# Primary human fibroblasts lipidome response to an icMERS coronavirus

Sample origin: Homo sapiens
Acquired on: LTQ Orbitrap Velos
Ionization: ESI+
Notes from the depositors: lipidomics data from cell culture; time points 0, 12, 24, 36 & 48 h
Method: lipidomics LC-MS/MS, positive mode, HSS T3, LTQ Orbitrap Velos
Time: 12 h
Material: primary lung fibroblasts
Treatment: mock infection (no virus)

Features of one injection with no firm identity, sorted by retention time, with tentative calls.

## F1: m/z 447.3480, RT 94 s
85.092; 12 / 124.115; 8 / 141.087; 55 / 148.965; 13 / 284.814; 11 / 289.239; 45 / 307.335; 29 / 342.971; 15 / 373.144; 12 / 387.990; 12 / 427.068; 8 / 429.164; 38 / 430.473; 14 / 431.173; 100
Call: Best ion formula, uncertain: C28H47O4+. Much of the strong signal is not assigned to this ion.

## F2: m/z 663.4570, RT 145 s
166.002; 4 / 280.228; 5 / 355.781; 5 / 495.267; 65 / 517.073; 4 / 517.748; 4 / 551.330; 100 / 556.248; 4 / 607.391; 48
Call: [M+H]+ of C42H63O4P, probably Tris(2,4-di-tert-butylphenyl)phosphate, CC(C)(C)c1ccc(OP(=O)(Oc2ccc(C(C)(C)C)cc2C(C)(C)C)Oc2ccc(C(C)(C)C)cc2C(C)(C)C)c(C(C)(C)C)c1. Likely class: Organic phosphoric acids and derivatives. (p = 0.78).
Candidates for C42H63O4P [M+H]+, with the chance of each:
- Tris(2,4-di-tert-butylphenyl)phosphate, CC(C)(C)c1ccc(OP(=O)(Oc2ccc(C(C)(C)C)cc2C(C)(C)C)Oc2ccc(C(C)(C)C)cc2C(C)(C)C)c(C(C)(C)C)c1 (78%)
- tris(3,5-ditert-butylphenyl) phosphate, CC(C)(C)c1cc(OP(=O)(Oc2cc(C(C)(C)C)cc(C(C)(C)C)c2)Oc2cc(C(C)(C)C)cc(C(C)(C)C)c2)cc(C(C)(C)C)c1 (4%)
- not listed (18%)
Fragment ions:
- m/z 495.267 C30H40O4P+
- m/z 551.330 C34H48O4P+
- m/z 607.391 C38H56O4P+

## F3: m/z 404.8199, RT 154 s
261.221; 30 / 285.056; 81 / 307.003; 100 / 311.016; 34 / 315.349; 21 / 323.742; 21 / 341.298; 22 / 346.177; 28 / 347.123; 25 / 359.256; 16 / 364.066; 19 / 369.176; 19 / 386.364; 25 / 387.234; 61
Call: Likely inorganic or metal-containing ion. A better scan would help confirm this. (p = 0.78)

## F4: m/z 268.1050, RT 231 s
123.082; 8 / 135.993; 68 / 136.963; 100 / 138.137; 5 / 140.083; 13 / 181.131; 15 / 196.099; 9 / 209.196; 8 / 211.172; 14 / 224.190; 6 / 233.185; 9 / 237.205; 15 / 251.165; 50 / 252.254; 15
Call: Best ion formula, uncertain: C10H14N5O4+. A better scan would help confirm this. Much of the strong signal is not assigned to this ion.

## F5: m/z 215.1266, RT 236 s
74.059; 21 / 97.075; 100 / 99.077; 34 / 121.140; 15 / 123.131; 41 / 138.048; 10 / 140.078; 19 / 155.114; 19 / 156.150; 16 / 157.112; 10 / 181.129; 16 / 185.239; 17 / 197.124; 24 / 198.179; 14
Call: No confident match or formula.

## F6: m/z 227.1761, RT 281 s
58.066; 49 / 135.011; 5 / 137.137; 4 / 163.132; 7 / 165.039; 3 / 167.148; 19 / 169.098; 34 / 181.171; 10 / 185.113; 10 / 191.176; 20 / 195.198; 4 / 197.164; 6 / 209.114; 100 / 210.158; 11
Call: Best ion formula, uncertain: C12H23N2O2+. Much of the strong signal is not assigned to this ion.

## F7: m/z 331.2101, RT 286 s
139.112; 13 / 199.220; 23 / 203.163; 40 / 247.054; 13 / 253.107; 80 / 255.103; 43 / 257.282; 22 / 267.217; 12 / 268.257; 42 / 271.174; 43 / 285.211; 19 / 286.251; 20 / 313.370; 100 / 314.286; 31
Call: Best ion formula, uncertain: C15H32NaO6+. Another ion of the same compound would help confirm this. Much of the strong signal is not assigned to this ion.

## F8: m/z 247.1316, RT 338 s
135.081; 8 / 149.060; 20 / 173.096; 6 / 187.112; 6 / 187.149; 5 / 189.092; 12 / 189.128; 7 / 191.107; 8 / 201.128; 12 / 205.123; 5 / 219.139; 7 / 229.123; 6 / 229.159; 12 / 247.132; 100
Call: Best ion formula, uncertain: C15H19O3+. (p = 0.89).
Fragment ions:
- m/z 135.081 C9H11O+
- m/z 149.060 C9H9O2+
- m/z 173.096 C12H13O+
- m/z 187.112 C13H15O+
- m/z 189.092 C12H13O2+
- m/z 189.128 C13H17O+
- m/z 191.107 C12H15O2+
- m/z 201.128 C14H17O+
- m/z 205.123 C13H17O2+
- m/z 219.139 C14H19O2+
- m/z 229.123 C15H17O2+
- m/z 247.132 precursor

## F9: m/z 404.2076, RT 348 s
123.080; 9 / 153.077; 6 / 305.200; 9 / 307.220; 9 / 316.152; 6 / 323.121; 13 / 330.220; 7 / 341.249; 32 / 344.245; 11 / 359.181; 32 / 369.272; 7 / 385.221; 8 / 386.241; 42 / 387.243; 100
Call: Best ion formula, uncertain: C22H30NO6+. Much of the strong signal is not assigned to this ion.

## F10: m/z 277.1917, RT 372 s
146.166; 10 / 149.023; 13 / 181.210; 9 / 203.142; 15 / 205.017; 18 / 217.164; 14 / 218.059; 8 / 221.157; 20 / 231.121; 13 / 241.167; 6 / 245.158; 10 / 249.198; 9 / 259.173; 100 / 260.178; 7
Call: Small ions: 146.166 C7H20N3+.

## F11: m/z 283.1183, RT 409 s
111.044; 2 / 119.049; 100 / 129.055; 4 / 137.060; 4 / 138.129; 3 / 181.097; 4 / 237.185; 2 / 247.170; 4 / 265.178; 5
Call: C14H19O6+; most likely C14H18O6 as [M+H]+. No structure assigned. (p = 0.78).
Fragment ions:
- m/z 119.049 C8H7O+

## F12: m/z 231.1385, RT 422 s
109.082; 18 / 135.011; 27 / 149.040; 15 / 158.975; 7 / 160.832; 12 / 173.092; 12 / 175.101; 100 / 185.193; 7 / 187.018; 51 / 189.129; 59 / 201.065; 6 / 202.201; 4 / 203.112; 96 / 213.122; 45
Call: The ion is C15H19O2+. A better scan would help confirm this. Much of the strong signal is not assigned to this ion.

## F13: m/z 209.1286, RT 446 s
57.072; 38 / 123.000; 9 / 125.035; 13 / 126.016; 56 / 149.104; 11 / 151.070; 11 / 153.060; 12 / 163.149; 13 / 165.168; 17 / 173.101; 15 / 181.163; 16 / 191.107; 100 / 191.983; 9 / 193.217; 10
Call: The ion is C11H17N2O2+. A better scan would help confirm this. Much of the strong signal is not assigned to this ion.

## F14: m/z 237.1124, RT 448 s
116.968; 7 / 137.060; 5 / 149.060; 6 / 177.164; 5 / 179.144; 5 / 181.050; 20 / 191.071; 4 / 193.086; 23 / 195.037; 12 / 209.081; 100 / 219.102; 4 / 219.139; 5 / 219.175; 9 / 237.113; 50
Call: C13H17O4+; most likely C13H16O4 as [M+H]+. No structure assigned. (p = 0.74).
Fragment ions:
- m/z 137.060 C8H9O2+
- m/z 149.060 C9H9O2+
- m/z 181.050 C9H9O4+
- m/z 191.071 C11H11O3+
- m/z 193.086 C11H13O3+
- m/z 209.081 C11H13O4+
- m/z 219.102 C13H15O3+
- m/z 237.113 precursor

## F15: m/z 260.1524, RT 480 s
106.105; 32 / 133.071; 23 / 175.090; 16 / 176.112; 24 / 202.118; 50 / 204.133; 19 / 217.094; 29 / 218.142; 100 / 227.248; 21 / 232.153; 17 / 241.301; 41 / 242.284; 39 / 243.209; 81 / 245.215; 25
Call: Losses from the precursor: C2H2O to 218.142.

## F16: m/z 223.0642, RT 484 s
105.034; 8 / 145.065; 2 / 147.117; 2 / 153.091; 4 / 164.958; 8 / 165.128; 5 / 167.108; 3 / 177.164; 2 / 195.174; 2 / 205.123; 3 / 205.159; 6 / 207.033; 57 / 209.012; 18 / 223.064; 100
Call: Likely siloxane background ion. (p = 0.95)

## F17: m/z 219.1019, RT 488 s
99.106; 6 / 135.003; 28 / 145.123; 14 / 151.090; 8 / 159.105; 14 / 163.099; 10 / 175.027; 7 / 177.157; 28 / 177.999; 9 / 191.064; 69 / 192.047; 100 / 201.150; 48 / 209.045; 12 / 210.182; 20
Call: Best ion formula, uncertain: C13H15O3+. Another ion of the same compound would help confirm this. Much of the strong signal is not assigned to this ion.

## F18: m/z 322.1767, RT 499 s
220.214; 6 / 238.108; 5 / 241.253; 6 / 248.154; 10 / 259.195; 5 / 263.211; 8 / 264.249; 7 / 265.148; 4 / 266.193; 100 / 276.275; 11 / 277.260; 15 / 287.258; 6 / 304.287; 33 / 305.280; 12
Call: Best ion formula, uncertain: C16H24N3O4+. Much of the strong signal is not assigned to this ion.

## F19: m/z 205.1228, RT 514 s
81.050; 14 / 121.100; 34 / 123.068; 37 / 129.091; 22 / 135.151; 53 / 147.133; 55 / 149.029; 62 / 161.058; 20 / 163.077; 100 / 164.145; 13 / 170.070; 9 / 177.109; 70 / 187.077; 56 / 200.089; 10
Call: Best ion formula, uncertain: C13H17O2+. May be an in-source fragment. Much of the strong signal is not assigned to this ion.

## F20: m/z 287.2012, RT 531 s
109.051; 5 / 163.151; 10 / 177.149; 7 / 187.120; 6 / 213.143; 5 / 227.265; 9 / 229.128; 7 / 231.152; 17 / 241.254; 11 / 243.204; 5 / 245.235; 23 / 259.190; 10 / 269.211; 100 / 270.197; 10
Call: The ion is C19H27O2+. A better scan would help confirm this. Much of the strong signal is not assigned to this ion.

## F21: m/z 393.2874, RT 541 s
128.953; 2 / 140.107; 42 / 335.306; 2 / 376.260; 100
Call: Best ion formula, uncertain: C21H37N4O3+. A better scan would help confirm this. (p = 0.86).
Fragment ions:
- m/z 140.107 C8H14NO+
- m/z 376.260 C21H34N3O3+

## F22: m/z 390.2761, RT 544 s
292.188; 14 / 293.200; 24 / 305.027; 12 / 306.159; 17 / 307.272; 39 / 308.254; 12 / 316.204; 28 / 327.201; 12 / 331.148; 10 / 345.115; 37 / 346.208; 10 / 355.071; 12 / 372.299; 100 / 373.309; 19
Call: Best ion formula, uncertain: C22H36N3O3+. Another ion of the same compound would help confirm this.

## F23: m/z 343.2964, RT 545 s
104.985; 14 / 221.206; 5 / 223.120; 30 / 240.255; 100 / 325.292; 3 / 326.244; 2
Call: The ion is C19H39N2O3+. A better scan would help confirm this.

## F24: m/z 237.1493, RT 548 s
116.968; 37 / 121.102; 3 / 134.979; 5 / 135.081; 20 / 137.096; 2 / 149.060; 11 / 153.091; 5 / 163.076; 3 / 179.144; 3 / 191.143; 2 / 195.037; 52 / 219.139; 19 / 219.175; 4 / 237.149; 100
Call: C14H21O3+; most likely C14H20O3 as [M+H]+. No structure assigned.

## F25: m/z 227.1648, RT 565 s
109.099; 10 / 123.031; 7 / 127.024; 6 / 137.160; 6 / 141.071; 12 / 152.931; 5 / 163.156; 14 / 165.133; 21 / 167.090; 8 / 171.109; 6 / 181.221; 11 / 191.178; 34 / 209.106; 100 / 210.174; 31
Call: The ion is C13H23O3+. A better scan would help confirm this. Much of the strong signal is not assigned to this ion.

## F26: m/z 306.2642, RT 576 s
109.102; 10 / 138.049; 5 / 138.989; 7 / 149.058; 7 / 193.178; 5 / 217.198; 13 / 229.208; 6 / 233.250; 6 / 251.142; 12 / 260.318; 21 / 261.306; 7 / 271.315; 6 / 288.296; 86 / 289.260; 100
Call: Best ion formula, uncertain: C16H36NO4+. Another ion of the same compound would help confirm this. Much of the strong signal is not assigned to this ion.

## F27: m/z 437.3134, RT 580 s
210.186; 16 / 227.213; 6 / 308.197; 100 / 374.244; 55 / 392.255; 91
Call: Best ion formula, uncertain: C23H41N4O4+. (p = 0.54).
Fragment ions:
- m/z 210.186 C13H24NO+
- m/z 227.213 C13H27N2O+
- m/z 308.197 C16H26N3O3+
- m/z 374.244 C21H32N3O3+
- m/z 392.255 C21H34N3O4+

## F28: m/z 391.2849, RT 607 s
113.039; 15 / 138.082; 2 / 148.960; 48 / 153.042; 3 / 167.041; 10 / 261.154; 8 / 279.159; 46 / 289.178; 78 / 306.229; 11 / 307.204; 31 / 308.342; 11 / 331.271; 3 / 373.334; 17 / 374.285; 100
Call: Best ion formula, uncertain: C24H39O4+. Much of the strong signal is not assigned to this ion.

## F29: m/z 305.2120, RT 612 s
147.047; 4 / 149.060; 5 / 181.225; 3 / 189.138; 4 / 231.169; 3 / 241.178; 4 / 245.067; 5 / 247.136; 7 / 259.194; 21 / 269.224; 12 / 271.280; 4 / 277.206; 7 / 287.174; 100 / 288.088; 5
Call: The ion is C19H29O3+. A better scan would help confirm this. Much of the strong signal is not assigned to this ion.
